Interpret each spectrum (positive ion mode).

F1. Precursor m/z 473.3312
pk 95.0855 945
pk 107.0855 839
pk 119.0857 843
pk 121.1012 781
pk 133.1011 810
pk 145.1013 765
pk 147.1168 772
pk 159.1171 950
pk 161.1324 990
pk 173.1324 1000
Low-mass fragments fit 173.1324 C13H17+, 161.1324 C12H17+, 159.1171 C12H15+, 147.1168 C11H15+, 145.1013 C11H13+, 119.0857 C9H11+, 107.0855 C8H11+, 95.0855 C7H11+. Elutes at 204 s.

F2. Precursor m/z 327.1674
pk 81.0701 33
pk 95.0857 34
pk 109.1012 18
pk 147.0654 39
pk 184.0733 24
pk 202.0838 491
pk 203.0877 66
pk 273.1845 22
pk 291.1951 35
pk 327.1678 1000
Low-mass fragments fit 95.0857 C7H11+, 81.0701 C6H9+. Elutes at 200 s.

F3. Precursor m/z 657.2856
pk 70.0655 290 "C4H8N+"
pk 72.0811 199 "C4H10N+"
pk 86.0965 276 "C5H12N+"
pk 313.1514 367
pk 317.1255 252
pk 361.1150 1000
pk 362.1204 337
pk 393.1411 189
pk 625.2608 694 "C33H38N4NaO7+ (loss of CH4O)"
pk 657.2876 257 "precursor"
C34H42N4NaO8+; most likely C34H42N4O8 as [M+Na]+. No structure assigned. Class: Tetrapyrroles and derivatives. Elutes at 203 s.
Ranked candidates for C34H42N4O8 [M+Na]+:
  0.16 CCC1=C(C)C(Cc2[nH]c(C3c4[nH]c(CC5NC(=O)C(C)=C5CCO)c(C)c4C(=O)C3C(=O)OC)c(CCC(=O)O)c2C)NC1=O (in silico)
  0.84 not listed

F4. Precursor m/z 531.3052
pk 62.0605 557 "C2H8NO+"
pk 89.0597 124
pk 144.1019 236 "C7H14NO2+"
pk 209.1324 98
pk 213.1638 120 "C16H21+"
pk 319.2415 167
pk 337.2521 340
pk 398.3054 1000
pk 416.3157 288
pk 434.3264 150 "C26H44NO4+ (loss of H3NO3S)"
C26H47N2O7S+; most likely C26H43NO7S as [M+NH4]+. No structure assigned. A better scan would help confirm this. Elutes at 200 s.
Ranked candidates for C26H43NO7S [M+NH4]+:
  0.13 7-oxo-taurodeoxycholate, CC(CCC(=O)NCCS(=O)(=O)O)C1CCC2C3C(=O)CC4CC(O)CCC4(C)C3CC(O)C12C
  0.07 CC(CCC(=O)NCCS(=O)(=O)O)C1CCC2C3C(=O)C(O)C4CC(O)CCC4(C)C3CCC12C (in silico)
  0.80 not listed

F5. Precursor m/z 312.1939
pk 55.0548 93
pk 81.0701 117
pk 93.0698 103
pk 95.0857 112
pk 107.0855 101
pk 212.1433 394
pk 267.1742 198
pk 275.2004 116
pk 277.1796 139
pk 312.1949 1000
Losses from the precursor: CH3NO to 267.1742. Low-mass fragments fit 107.0855 C8H11+, 95.0857 C7H11+, 93.0698 C7H9+, 81.0701 C6H9+, 55.0548 C4H7+. Elutes at 201 s.

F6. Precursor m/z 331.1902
pk 209.1326 141 "C16H17+"
pk 211.1118 502 "C15H15O+"
pk 249.1638 104 "C19H21+ (loss of CH6O4)"
pk 267.1742 1000 "C19H23O+ (loss of CH2O2 + H2O)"
pk 268.1776 229
pk 285.1845 419 "C19H25O2+ (loss of CH2O2)"
pk 286.1880 90
pk 299.0007 95
pk 313.1791 86 "C20H25O3+ (loss of H2O)"
pk 331.1901 139 "precursor"
[M+H]+ of C20H26O4; a weak lead is 15-Hydroxy-7-oxodehydroabietic acid, CC(C)(O)c1ccc2c(c1)C(=O)CC1C(C)(C(=O)O)CCCC21C or something close to it. Class: Prenol lipids. Elutes at 204 s.
Ranked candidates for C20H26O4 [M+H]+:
  0.12 15-Hydroxy-7-oxodehydroabietic acid, CC(C)(O)c1ccc2c(c1)C(=O)CC1C(C)(C(=O)O)CCCC21C
  0.12 C=C(CO)c1ccc2c(c1)C(O)CC1C(C)(C(=O)O)CCCC21C
  0.76 not listed

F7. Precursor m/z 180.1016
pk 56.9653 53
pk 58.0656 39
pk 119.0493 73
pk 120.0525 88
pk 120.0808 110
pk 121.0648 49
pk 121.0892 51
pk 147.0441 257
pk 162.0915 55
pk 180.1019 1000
C10H14NO2+; most likely C10H13NO2 as [M+H]+. No structure assigned. Elutes at 201 s.

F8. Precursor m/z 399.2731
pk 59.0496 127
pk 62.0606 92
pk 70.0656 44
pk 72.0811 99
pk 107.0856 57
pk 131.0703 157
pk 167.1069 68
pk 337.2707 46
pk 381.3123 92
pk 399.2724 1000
Low-mass fragments fit 107.0856 C8H11+, 72.0811 C4H10N+, 70.0656 C4H8N+, 62.0606 C2H8NO+, 59.0496 C3H7O+. Commonly read as 70.0656 (proline immonium), though other structures fit. Elutes at 202 s.

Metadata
Sample origin: Mus musculus
MS platform: Q Exactive
Preparation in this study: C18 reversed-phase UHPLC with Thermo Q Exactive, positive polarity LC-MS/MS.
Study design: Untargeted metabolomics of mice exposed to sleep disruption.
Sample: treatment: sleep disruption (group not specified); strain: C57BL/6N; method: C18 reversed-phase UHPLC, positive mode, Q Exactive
Project: ONR MouseStudy
Keywords: Sleep disruption
Accession: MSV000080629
